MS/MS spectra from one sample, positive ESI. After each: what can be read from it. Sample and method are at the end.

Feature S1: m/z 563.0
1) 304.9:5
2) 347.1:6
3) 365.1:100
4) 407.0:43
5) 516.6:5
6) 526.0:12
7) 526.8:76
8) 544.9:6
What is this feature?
Reads as inorganic or metal-containing ion. (p = 0.65). Retention 97 s.

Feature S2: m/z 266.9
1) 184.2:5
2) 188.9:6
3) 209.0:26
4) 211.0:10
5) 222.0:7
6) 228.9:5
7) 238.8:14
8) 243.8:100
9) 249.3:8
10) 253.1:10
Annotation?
Reads as inorganic or metal-containing ion. (p = 0.65). Retention 102 s.

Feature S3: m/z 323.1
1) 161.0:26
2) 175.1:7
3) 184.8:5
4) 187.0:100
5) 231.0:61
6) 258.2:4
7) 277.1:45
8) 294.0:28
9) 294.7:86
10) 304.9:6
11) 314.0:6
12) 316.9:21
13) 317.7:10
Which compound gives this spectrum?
Reads as inorganic or metal-containing ion. (p = 0.65). Retention 102 s.

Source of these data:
Sample origin: Hyalidium penicilliforme
Mass spectrometer: LTQ Advantage Max spectrometer
Method: LTQ Advantage Max
Title: Cyanobacteria, Hyalidium penicilliforme
